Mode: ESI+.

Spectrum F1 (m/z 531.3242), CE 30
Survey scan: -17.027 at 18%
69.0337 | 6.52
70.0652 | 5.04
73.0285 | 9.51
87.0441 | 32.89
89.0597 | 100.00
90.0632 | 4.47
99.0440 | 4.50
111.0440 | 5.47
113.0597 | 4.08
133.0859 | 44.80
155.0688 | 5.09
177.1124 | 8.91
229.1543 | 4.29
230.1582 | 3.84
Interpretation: Fragments with one fitting formula: 133.0859 C6H13O3+, 111.0440 C6H7O2+, 89.0597 C4H9O2+, 87.0441 C4H7O2+, 73.0285 C3H5O2+, 70.0652 C4H8N+, 69.0337 C4H5O+. Possible markers: 133.0859 (polyethylene glycol unit), 89.0597 (polyethylene glycol unit). No confident formula. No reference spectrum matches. tR 241 s.

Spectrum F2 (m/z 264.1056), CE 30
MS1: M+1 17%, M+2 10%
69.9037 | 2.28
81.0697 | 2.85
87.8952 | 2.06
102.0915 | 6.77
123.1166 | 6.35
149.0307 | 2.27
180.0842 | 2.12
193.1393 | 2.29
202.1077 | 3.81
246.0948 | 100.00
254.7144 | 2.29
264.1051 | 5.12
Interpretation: Losses from the precursor: H2O to 246.0948. Formula candidates: C14H18NO2S+ (66% of fragment height). The first would be C14H17NO2S as [M+H]+. Assuming C14H18NO2S+: peaks explained: 246.0948 C14H16NOS+, 123.1166 C9H15+, 102.0915 C5H12NO+. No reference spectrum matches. tR 246 s.

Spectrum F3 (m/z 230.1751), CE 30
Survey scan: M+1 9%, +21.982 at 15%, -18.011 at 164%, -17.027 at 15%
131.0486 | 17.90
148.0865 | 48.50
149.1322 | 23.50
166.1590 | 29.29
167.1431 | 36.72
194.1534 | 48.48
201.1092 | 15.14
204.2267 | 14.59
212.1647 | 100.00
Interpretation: C12H24NO3+; most likely C12H23NO3 as [M+H]+. No structure assigned. Confidence 0.70. tR 256 s.
Peak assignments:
149.1322 = C11H17+ (loss of CH7NO3)
166.1590 = C11H20N+ (loss of CH2O2 + H2O)
167.1431 = C11H19O+ (loss of CH5NO2)
194.1534 = C12H20NO+ (loss of 2 H2O)
212.1647 = C12H22NO2+ (loss of H2O)

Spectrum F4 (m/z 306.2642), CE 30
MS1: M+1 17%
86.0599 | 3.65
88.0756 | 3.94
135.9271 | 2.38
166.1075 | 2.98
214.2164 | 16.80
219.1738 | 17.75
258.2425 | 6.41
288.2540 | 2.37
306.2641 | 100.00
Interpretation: Composition C16H36NO4+; not identified further. Confidence 0.97. tR 261 s.
Chance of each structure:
0.09 CCCCCCCCCC[N+](CO)(CCO)CC(O)CO as [M]+ (in silico)
0.08 CCCCCCCCCC[N+](CCO)(CCO)CC(O)O as [M]+ (in silico)
0.03 3-[decyl(2,3-dihydroxypropyl)amino]propane-1,2-diol, CCCCCCCCCCN(CC(O)CO)CC(O)CO as [M+H]+
0.80 other
Peak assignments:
86.0599 = C4H8NO+
88.0756 = C4H10NO+
166.1075 = C6H16NO4+ (loss of C10H20)
214.2164 = C13H28NO+ (loss of C3H8O3)
258.2425 = C15H32NO2+ (loss of CH4O2)
288.2540 = C16H34NO3+ (loss of H2O)
306.2641 = C16H36NO4+ (precursor)

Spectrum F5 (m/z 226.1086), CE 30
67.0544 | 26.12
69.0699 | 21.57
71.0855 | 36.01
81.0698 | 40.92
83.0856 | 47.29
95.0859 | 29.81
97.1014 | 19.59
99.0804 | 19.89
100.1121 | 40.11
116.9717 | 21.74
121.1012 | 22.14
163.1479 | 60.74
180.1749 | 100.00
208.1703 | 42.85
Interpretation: Fragments with one fitting formula: 121.1012 C9H13+, 100.1121 C6H14N+, 99.0804 C6H11O+, 97.1014 C7H13+, 95.0859 C7H11+, 83.0856 C6H11+, 81.0698 C6H9+, 71.0855 C5H11+, 69.0699 C5H9+, 67.0544 C5H7+. No confident formula. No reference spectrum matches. The spectrum may be mixed. tR 270 s.

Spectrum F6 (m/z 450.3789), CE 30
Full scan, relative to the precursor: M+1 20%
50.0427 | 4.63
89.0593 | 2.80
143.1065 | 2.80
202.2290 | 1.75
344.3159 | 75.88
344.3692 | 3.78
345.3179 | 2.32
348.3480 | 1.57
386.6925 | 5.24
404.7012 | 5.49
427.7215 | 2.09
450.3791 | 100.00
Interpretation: Formula candidates: C24H52NO6+ (46% of fragment height). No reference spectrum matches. tR 281 s.

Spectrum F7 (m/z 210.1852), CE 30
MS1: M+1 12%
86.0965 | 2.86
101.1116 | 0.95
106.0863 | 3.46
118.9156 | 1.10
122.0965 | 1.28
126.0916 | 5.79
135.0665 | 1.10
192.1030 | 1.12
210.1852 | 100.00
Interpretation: Composition C13H24NO+; not identified further. A better scan would help confirm this. Confidence 0.96. tR 284 s.
Peak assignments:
86.0965 = C5H12N+ (loss of C8H12O)
122.0965 = C8H12N+ (loss of C5H12O)
126.0916 = C7H12NO+ (loss of C6H12)
210.1852 = C13H24NO+ (precursor)

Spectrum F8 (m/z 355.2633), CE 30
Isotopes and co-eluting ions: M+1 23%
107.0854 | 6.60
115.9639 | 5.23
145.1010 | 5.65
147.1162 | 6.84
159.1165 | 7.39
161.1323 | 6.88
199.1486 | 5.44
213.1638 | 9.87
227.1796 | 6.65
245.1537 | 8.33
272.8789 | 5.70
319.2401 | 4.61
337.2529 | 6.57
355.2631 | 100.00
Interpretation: C24H35O2+; most likely C24H38O4 as [M+H-2H2O]+. No structure assigned. Likely class: Steroids and steroid derivatives. Confidence 0.83. tR 295 s.
Chance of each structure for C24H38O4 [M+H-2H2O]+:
0.14 Apocholic acid, CC(CCC(=O)O)C1CCC2=C3CCC4CC(O)CCC4(C)C3CC(O)C21C
0.08 CC(CCC(=O)O)C1CCC2C3C(O)CC4CCC=CC4(C)C3CC(O)C12C
0.78 other
Peak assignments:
107.0854 = C8H11+
145.1010 = C11H13+
147.1162 = C11H15+
159.1165 = C12H15+ (loss of C12H20O2)
161.1323 = C12H17+ (loss of C12H18O2)
199.1486 = C15H19+ (loss of C9H16O2)
213.1638 = C16H21+ (loss of C8H14O2)
227.1796 = C17H23+ (loss of C7H12O2)
245.1537 = C16H21O2+ (loss of C8H14)
337.2529 = C24H33O+ (loss of H2O)
355.2631 = C24H35O2+ (precursor)

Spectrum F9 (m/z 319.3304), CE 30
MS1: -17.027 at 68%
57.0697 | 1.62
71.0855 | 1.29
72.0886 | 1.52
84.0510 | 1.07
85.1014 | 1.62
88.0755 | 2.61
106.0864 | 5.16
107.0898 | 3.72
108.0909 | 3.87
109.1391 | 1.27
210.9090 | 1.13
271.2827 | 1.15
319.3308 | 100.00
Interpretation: Fragments with one fitting formula: 106.0864 C4H12NO2+, 88.0755 C4H10NO+, 85.1014 C6H13+, 71.0855 C5H11+, 57.0697 C4H9+. No confident formula. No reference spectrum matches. tR 304 s.

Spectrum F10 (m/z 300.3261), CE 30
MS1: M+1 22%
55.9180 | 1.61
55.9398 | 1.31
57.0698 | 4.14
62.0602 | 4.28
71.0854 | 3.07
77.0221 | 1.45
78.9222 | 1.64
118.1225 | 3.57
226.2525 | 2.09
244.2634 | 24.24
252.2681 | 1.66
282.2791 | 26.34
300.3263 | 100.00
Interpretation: C19H42NO+; most likely C19H41NO as [M+H]+. No structure assigned. Confidence 0.70. tR 304 s.
Peak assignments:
57.0698 = C4H9+
62.0602 = C2H8NO+
71.0854 = C5H11+
118.1225 = C6H16NO+ (loss of C13H26)
226.2525 = C15H32N+ (loss of C4H10O)
244.2634 = C15H34NO+ (loss of C4H8)
252.2681 = C17H34N+ (loss of C2H8O)
300.3263 = C19H42NO+ (precursor)

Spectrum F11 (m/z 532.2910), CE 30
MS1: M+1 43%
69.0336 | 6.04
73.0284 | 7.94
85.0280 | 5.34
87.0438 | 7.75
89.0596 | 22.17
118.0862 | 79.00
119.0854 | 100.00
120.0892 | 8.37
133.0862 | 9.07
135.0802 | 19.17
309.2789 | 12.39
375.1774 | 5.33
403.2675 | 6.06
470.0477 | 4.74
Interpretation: Fragments with one fitting formula: 135.0802 C9H11O+, 133.0862 C6H13O3+, 119.0854 C9H11+, 118.0862 C5H12NO2+, 89.0596 C4H9O2+, 87.0438 C4H7O2+, 85.0280 C4H5O2+, 73.0284 C3H5O2+, 69.0336 C4H5O+. Possible markers: 89.0596 (polyethylene glycol unit). No confident formula. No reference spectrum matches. tR 315 s.

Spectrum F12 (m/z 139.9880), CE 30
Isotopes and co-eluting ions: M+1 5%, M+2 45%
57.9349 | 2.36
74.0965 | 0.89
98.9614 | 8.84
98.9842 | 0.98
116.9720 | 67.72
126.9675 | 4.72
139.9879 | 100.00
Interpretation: Probably not a sample metabolite as such: nickel adduct ion, NiC4H6N2+. Confidence 0.60. tR 319 s.

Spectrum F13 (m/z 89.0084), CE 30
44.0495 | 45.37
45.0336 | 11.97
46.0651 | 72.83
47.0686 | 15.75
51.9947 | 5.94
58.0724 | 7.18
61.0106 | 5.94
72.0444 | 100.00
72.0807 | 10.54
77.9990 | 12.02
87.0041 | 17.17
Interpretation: No confident formula. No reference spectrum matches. The spectrum may be mixed. tR 336 s.

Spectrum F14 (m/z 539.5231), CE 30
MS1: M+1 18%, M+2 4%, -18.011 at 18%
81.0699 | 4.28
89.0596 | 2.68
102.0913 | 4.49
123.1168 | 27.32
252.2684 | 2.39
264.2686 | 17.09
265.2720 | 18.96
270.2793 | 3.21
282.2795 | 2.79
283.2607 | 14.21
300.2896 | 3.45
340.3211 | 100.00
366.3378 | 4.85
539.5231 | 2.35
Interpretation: Probably Cer 34:1;O2, C34H67NO3, as [M+H]+. What was isolated is the M+1 isotope of that ion. Confidence 0.73. tR 338 s.

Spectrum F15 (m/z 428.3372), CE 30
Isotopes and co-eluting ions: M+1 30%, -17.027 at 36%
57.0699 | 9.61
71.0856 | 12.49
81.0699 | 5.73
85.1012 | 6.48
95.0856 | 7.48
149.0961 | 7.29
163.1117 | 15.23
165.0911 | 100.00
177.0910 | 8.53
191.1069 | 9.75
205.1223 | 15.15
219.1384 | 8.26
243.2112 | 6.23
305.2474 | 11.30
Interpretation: Formula candidates: C24H46NO5+ (84% of fragment height). Assuming C24H46NO5+: peaks explained: 219.1384 C14H19O2+, 205.1223 C13H17O2+, 191.1069 C12H15O2+, 177.0910 C11H13O2+, 165.0911 C10H13O2+, 163.1117 C11H15O+, 149.0961 C10H13O+, 95.0856 C7H11+, 85.1012 C6H13+, 81.0699 C6H9+, 71.0856 C5H11+, 57.0699 C4H9+. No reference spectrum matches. tR 342 s.

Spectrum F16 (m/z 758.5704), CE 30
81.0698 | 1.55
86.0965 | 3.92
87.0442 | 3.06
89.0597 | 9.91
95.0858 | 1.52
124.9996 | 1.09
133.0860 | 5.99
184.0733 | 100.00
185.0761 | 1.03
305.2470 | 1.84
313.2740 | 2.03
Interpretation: Tentatively the lipid PC 34:2 (C42H80NO8P, [M+H]+). Confidence 0.53. The spectrum may be mixed. tR 360 s.
Peak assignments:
184.0733 = C5H15NO4P+

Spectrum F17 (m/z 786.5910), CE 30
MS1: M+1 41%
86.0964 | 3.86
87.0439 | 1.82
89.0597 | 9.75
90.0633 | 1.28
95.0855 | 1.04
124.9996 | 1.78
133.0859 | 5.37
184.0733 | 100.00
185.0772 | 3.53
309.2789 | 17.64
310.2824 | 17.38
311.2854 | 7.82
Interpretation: Fragments with one fitting formula: 133.0859 C6H13O3+, 89.0597 C4H9O2+. No confident formula. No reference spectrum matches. tR 363 s.

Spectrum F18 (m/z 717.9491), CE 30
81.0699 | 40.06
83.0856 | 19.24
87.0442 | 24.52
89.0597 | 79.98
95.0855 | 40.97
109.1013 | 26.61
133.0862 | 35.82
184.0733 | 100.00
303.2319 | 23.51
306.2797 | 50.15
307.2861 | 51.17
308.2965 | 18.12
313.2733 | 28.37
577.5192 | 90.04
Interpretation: Fragments with one fitting formula: 133.0862 C6H13O3+, 109.1013 C8H13+, 95.0855 C7H11+, 89.0597 C4H9O2+, 87.0442 C4H7O2+, 83.0856 C6H11+, 81.0699 C6H9+. Possible markers: 133.0862 (polyethylene glycol unit), 89.0597 (polyethylene glycol unit). No confident formula. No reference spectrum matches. The spectrum may be mixed. tR 374 s.

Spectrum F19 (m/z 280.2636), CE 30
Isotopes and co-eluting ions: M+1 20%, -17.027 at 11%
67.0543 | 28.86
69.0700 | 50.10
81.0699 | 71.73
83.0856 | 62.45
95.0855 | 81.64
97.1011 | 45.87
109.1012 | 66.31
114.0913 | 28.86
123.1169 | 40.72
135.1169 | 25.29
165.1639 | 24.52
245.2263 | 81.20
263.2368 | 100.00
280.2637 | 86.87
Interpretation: Tentatively the lipid FA 18:2 amide (C18H33NO, [M+H]+). Confidence 0.54. tR 385 s.
Peak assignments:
67.0543 = C5H7+
69.0700 = C5H9+
81.0699 = C6H9+ (loss of C12H25NO)
83.0856 = C6H11+ (loss of C12H23NO)
95.0855 = C7H11+ (loss of C11H23NO)
97.1011 = C7H13+ (loss of C11H21NO)
109.1012 = C8H13+ (loss of C10H21NO)
114.0913 = C6H12NO+ (loss of C12H22)
123.1169 = C9H15+ (loss of C9H19NO)
135.1169 = C10H15+ (loss of C8H19NO)
165.1639 = C12H21+ (loss of C6H13NO)
245.2263 = C18H29+ (loss of H2O + NH3)
263.2368 = C18H31O+ (loss of NH3)
280.2637 = C18H34NO+ (precursor)

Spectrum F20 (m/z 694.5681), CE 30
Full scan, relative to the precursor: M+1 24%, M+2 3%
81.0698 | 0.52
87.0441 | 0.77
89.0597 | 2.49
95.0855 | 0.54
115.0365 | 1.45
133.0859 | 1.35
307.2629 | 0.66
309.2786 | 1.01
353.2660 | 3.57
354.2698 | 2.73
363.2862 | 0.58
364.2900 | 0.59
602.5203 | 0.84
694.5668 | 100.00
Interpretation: Best ion formula, uncertain: C40H78NaO7+. What was isolated is the M+1 isotope of that ion. Confidence 0.75. tR 391 s.

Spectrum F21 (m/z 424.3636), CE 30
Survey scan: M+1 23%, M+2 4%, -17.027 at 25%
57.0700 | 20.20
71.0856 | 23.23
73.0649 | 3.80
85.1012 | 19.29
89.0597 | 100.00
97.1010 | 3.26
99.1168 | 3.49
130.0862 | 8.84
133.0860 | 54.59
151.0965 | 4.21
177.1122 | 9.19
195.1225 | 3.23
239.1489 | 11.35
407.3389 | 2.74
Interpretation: [M+NH4]+ of C22H46O6; a weak lead is Laureth-5, CCCCCCCCCCCCOCCOCCOCCOCCOCCO or something close to it. Likely class: Organooxygen compounds. Confidence 0.69. tR 391 s.
Chance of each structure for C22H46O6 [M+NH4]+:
0.69 Laureth-5, CCCCCCCCCCCCOCCOCCOCCOCCOCCO
0.07 CCCCCC(C)CCCCCOCCOCCOCCOCCOCCO
0.06 CCCCCCCCC(C)CCOCCOCCOCCOCCOCCO
0.03 CCCCCCC(C)CCCCOCCOCCOCCOCCOCCO
0.15 other
Peak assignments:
57.0700 = C4H9+
71.0856 = C5H11+
85.1012 = C6H13+
151.0965 = C6H15O4+
239.1489 = C10H23O6+ (loss of C12H27N)

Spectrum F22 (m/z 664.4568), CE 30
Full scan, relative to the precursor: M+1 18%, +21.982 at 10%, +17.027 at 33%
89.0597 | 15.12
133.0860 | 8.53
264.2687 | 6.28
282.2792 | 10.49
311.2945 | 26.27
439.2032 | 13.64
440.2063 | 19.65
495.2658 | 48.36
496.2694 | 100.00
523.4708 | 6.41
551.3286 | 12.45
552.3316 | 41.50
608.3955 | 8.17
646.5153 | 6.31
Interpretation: Composition C42H64O4P+; not identified further. What was isolated is the M+1 isotope of that ion. tR 394 s.

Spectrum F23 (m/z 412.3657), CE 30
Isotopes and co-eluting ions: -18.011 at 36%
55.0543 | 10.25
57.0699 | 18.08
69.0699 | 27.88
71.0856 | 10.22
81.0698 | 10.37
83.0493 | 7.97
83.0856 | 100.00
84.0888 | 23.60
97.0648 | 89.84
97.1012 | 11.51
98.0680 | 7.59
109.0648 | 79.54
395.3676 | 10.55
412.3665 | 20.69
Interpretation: [M+H]+ of C29H46O; best candidate, uncertain: Stigmasta-4,22-dien-3-one, CCC(C=CC(C)C1CCC2C3CCC4=CC(=O)CCC4(C)C3CCC12C)C(C)C. What was isolated is the M+1 isotope of that ion. Confidence 0.51. tR 394 s.

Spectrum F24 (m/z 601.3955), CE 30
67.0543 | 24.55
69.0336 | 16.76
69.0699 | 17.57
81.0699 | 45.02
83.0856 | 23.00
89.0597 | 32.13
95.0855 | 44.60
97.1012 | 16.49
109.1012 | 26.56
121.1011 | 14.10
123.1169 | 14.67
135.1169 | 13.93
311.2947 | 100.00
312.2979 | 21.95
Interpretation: Formula candidates: C32H57O10+ (91% of fragment height). The first would be C32H56O10 as [M+H]+. Assuming C32H57O10+: fragment formulas: 311.2947 C20H39O2+, 135.1169 C10H15+, 123.1169 C9H15+, 121.1011 C9H13+, 109.1012 C8H13+, 97.1012 C7H13+, 95.0855 C7H11+, 89.0597 C4H9O2+, 83.0856 C6H11+, 81.0699 C6H9+, 69.0699 C5H9+, 69.0336 C4H5O+, 67.0543 C5H7+. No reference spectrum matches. The spectrum may be mixed. tR 401 s.

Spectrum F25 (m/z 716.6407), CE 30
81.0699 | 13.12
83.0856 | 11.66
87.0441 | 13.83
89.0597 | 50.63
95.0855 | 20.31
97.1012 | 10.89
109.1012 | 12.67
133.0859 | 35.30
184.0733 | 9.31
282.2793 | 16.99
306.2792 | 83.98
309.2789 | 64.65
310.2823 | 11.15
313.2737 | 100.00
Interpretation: Fragments with one fitting formula: 133.0859 C6H13O3+, 109.1012 C8H13+, 97.1012 C7H13+, 95.0855 C7H11+, 89.0597 C4H9O2+, 87.0441 C4H7O2+, 83.0856 C6H11+, 81.0699 C6H9+. Possible markers: 133.0859 (polyethylene glycol unit), 89.0597 (polyethylene glycol unit). No confident formula. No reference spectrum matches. The spectrum may be mixed. tR 406 s.

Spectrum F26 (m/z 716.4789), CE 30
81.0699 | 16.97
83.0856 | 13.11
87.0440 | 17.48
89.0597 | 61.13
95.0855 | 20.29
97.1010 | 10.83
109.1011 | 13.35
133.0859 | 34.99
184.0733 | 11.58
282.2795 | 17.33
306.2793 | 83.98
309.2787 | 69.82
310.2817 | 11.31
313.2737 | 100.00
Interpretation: Formula candidates: C34H70NO14+ (93% of fragment height). The first would be C34H66O14 as [M+NH4]+. Assuming C34H70NO14+: fragments: 313.2737 C19H37O3+, 309.2787 C20H37O2+, 306.2793 C20H36NO+, 282.2795 C18H36NO+, 133.0859 C6H13O3+, 109.1011 C8H13+, 97.1010 C7H13+, 95.0855 C7H11+, 89.0597 C4H9O2+, 87.0440 C4H7O2+, 83.0856 C6H11+, 81.0699 C6H9+. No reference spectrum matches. The spectrum may be mixed. tR 407 s.

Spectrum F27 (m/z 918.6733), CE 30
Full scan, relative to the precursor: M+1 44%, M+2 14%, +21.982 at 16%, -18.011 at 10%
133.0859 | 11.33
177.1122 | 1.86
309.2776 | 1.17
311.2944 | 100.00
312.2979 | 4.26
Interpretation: [M+NH4]+ of C46H92O16; a weak lead is CCCCCCCCCCCCCCCCCC(=O)OCCOCCOCCOCCOCCOCCOCCOCCOCCOCCOCCOCCOCCOCCO or something close to it. Confidence 0.55. tR 424 s.
Chance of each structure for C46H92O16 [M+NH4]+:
0.55 CCCCCCCCCCCCCCCCCC(=O)OCCOCCOCCOCCOCCOCCOCCOCCOCCOCCOCCOCCOCCOCCO
0.45 other
Peak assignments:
133.0859 = C6H13O3+
311.2944 = C20H39O2+

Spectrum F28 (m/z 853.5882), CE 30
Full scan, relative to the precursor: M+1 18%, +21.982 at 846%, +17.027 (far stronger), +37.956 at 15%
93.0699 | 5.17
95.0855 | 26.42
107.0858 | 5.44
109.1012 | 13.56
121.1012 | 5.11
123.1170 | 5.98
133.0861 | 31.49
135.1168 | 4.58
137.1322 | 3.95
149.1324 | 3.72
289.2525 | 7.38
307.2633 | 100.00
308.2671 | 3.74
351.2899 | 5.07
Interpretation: Fragments with one fitting formula: 133.0861 C6H13O3+, 123.1170 C9H15+, 121.1012 C9H13+, 109.1012 C8H13+, 107.0858 C8H11+, 95.0855 C7H11+, 93.0699 C7H9+. Possible markers: 133.0861 (polyethylene glycol unit). No confident formula. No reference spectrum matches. tR 424 s.

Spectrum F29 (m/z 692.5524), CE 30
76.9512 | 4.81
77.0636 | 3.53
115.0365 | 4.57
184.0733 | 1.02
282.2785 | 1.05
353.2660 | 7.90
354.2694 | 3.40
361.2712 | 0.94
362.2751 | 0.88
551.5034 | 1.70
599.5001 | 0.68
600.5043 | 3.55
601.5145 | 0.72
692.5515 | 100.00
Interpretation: No confident formula. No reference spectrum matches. tR 431 s.

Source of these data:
Organism: Lacticaseibacillus casei
MS platform: Thermo Orbitrap Exploris 120
Medium: MRS
Method: positive ion mode, reversed phase
Treatment: hydrogen peroxide oxidative stress
Time: 2 hours
Dose: 1.5 mM
Genotype: wild type
Material: bacterial cells
Project: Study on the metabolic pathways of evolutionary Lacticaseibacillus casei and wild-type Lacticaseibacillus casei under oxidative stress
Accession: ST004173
